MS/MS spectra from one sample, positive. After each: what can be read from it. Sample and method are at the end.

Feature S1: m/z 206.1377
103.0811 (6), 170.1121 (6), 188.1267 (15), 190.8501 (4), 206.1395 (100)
Likely formula C9H19NO4 ([M+H]+, ion C9H20NO4+). Observed at 7.0 min.

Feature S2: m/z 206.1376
125.9402 (6), 152.1032 (9), 170.1187 (7, C9H16NO2+ loss of 2 H2O), 188.1274 (9, C9H18NO3+ loss of H2O), 206.1380 (100, C9H20NO4+ precursor)
Likely formula C9H19NO4 ([M+H]+, ion C9H20NO4+). Confidence 0.88. Observed at 7.1 min.

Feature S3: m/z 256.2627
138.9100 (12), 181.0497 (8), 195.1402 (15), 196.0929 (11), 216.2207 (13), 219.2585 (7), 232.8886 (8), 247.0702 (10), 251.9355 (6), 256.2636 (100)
Best ion formula, uncertain: C16H34NO+. A better scan would help confirm this. Observed at 7.1 min.

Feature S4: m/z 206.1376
80.9474 (6), 102.0541 (5, C4H8NO2+ loss of C5H12O2), 123.1146 (6), 170.1169 (8, C9H16NO2+ loss of 2 H2O), 188.0793 (5), 188.1280 (20, C9H18NO3+ loss of H2O), 188.1577 (3), 206.1382 (100, C9H20NO4+ precursor)
[M+H]+ of C9H19NO4, probably Dexpanthenol, CC(C)(CO)C(O)C(=O)NCCCO. Likely class: Fatty Acyls. Confidence 0.88. Observed at 7.1 min.
Candidates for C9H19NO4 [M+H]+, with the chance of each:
  Dexpanthenol, CC(C)(CO)C(O)C(=O)NCCCO: 0.88
  something else: 0.12

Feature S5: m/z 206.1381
76.0750 (12, C3H10NO+ loss of C6H10O3), 102.0537 (13, C4H8NO2+ loss of C5H12O2), 103.0560 (8, C8H7+ loss of CH13NO4), 124.0738 (4, C7H10NO+ loss of C2H10O3), 170.1127 (3), 188.1282 (15, C9H18NO3+ loss of H2O), 206.1408 (100, C9H20NO4+ precursor)
[M+H]+ of C9H19NO4, probably Dexpanthenol, CC(C)(CO)C(O)C(=O)NCCCO. Confidence 0.81. Observed at 7.2 min.
Candidates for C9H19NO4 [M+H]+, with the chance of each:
  Dexpanthenol, CC(C)(CO)C(O)C(=O)NCCCO: 0.81
  something else: 0.19

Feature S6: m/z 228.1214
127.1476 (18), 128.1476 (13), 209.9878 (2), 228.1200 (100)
Best ion formula, uncertain: C9H19NNaO4+. Another ion of the same compound would help confirm this. Observed at 7.5 min.

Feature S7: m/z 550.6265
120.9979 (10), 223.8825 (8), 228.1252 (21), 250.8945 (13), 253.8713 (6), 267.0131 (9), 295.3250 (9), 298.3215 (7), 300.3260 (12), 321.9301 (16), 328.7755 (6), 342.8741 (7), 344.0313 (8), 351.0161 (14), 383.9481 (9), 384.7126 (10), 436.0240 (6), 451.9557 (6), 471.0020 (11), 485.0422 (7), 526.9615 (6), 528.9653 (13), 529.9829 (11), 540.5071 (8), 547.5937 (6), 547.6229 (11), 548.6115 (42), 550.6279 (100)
Best ion formula, uncertain: C38H80N+. Observed at 7.5 min.

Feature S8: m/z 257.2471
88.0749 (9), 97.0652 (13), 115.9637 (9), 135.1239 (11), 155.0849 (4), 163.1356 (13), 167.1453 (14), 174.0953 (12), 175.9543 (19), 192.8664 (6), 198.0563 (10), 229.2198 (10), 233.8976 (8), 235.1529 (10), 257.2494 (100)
Composition C16H33O2+; not identified further. A better scan would help confirm this. Observed at 7.6 min.

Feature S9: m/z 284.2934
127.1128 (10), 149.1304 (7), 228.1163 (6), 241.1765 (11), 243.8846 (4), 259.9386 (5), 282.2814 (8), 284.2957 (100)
Best ion formula, uncertain: C18H38NO+. Observed at 7.7 min.

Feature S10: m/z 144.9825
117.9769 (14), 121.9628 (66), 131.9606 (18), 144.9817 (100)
Best ion formula, uncertain: C5H2N2NaS+. A better scan would help confirm this. Observed at 7.8 min.

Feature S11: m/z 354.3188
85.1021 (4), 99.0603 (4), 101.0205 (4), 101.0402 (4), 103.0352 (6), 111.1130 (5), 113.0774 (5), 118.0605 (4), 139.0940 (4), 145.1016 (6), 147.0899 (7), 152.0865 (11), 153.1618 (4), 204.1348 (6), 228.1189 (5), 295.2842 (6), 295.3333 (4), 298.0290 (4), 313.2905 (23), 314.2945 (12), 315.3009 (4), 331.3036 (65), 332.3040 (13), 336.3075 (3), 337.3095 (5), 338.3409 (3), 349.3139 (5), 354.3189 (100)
Unassigned. Observed at 7.8 min.

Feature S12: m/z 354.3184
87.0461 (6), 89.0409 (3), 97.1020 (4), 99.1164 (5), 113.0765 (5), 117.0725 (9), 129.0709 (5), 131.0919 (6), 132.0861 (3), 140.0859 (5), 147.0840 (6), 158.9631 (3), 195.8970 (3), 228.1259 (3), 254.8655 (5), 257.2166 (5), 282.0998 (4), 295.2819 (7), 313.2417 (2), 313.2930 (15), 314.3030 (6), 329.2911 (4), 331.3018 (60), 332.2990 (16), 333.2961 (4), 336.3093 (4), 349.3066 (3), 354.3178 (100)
Unknown. Observed at 7.8 min.

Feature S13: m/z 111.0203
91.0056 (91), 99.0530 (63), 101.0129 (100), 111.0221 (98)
Best ion formula, uncertain: C2H8O3P+. A better scan would help confirm this. Observed at 7.9 min.

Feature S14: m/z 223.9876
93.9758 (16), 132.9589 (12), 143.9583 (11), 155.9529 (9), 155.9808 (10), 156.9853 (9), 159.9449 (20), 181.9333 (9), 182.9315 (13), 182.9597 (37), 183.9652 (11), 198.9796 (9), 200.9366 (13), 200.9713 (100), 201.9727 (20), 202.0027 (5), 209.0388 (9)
Likely inorganic or metal-containing ion. A better scan would help confirm this. Confidence 0.78. Observed at 8.0 min.

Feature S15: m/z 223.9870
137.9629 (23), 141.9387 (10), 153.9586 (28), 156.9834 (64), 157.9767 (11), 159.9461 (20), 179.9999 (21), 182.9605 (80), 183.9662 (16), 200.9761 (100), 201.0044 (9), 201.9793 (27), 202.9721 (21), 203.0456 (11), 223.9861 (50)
Likely inorganic or metal-containing ion. A better scan would help confirm this. Confidence 0.78. Observed at 8.0 min.

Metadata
Instrument: maXis
Run type: blank
Title: skin swabs
Tags: skin swabs, lesions
Repository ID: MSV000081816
